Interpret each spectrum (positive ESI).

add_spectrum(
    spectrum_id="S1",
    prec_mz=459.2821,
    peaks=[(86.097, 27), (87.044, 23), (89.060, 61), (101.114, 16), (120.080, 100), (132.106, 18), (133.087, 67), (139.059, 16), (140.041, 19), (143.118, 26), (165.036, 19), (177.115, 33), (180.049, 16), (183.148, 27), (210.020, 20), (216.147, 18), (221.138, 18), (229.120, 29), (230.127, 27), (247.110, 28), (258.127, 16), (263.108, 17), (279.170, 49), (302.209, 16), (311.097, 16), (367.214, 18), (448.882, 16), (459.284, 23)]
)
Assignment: Small ions: 89.060 C4H9O2+, 87.044 C4H7O2+, 86.097 C5H12N+. Commonly read as 89.060 (polyethylene glycol unit), 86.097 (leucine or isoleucine immonium), though other structures fit. tR 105 s.

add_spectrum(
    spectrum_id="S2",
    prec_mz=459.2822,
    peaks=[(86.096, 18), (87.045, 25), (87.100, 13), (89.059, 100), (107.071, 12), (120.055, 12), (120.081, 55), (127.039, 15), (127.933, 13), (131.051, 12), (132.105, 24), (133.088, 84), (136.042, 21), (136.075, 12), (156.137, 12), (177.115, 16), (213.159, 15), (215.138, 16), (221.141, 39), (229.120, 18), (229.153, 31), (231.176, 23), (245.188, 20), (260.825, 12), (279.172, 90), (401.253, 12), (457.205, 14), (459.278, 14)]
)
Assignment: Small ions: 120.081 C8H10N+, 107.071 C4H11O3+, 89.059 C4H9O2+, 86.096 C5H12N+. Commonly read as 120.081 (phenylalanine immonium), 89.059 (polyethylene glycol unit), 86.096 (leucine or isoleucine immonium), though other structures fit. tR 104 s.

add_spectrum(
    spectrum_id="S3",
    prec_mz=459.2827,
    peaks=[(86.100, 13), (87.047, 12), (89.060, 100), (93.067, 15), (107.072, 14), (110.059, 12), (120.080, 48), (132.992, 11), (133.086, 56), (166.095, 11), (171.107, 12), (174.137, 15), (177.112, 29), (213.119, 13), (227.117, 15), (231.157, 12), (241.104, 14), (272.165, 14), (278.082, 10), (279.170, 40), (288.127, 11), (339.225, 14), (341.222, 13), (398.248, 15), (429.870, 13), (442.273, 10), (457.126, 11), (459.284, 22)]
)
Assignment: Small ions: 89.060 C4H9O2+. Commonly read as 89.060 (polyethylene glycol unit), though other structures fit. tR 103 s.

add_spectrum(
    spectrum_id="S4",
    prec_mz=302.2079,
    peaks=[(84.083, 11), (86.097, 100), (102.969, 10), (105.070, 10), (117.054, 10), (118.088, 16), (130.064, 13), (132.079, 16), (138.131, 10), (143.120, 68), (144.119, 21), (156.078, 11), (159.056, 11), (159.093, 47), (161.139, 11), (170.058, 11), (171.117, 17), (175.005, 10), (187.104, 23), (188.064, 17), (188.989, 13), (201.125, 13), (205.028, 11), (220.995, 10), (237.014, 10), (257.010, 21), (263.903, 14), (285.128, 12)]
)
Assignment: Best ion formula, uncertain: C14H28N3O4+. This scan alone may not settle the call. tR 105 s.

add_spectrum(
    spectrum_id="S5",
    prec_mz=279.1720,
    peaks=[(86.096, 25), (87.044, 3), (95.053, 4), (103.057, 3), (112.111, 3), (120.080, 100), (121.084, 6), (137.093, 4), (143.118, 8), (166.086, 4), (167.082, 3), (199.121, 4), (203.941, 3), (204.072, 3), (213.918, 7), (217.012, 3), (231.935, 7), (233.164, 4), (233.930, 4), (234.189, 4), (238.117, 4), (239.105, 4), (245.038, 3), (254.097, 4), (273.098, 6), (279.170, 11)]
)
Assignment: Tentatively H-Phe-Leu-OH, CC(C)CC(NC(=O)C(N)Cc1ccccc1)C(=O)O or a related isomer (C15H22N2O3, [M+H]+). Likely class: Carboxylic acids and derivatives. tR 104 s.
Peak formulas, by exact mass: m/z 279.170 precursor; m/z 233.164 C14H21N2O+; m/z 143.118 C7H15N2O+; m/z 137.093 C4H13N2O3+; m/z 120.080 C8H10N+; m/z 86.096 C5H12N+

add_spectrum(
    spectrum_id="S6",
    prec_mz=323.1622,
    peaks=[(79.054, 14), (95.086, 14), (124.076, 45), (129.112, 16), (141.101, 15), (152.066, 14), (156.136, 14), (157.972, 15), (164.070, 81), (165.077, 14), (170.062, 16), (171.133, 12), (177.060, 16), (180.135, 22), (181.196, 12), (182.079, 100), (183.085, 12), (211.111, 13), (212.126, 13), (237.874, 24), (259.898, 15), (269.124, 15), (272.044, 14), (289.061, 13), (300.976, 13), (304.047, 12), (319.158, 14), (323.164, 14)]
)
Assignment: Best ion formula, uncertain: C16H23N2O5+. This scan alone may not settle the call. Some main peaks are unassigned, so the spectrum may be mixed. tR 106 s.

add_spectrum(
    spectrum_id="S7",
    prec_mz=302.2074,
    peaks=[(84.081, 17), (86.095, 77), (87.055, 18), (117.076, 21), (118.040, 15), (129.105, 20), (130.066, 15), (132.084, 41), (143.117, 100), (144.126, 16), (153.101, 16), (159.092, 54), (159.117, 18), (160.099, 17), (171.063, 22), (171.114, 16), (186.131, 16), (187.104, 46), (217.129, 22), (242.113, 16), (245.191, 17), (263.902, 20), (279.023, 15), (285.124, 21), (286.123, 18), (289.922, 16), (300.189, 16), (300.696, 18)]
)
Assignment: Best ion formula, uncertain: C14H28N3O4+. This scan alone may not settle the call. tR 107 s.

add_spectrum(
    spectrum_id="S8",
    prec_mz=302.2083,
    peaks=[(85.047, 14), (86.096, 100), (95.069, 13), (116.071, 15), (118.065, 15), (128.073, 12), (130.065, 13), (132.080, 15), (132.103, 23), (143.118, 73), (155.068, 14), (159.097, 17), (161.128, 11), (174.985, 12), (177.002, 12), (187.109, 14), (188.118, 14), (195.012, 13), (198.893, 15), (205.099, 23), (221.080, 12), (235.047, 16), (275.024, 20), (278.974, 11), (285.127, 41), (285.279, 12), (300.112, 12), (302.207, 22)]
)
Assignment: Best ion formula, uncertain: C14H28N3O4+. This scan alone may not settle the call. tR 109 s.

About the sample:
Organism: Homo sapiens
Mass spectrometer: maXis
Extract: 90% ethanol
Material: feces (swab extract)
Method: RP C18 LC-MS/MS positive, maXis qTOF
Study: AMG 500 antibiotics 09222016
Keywords: Fecal, American Gut, antibiotic
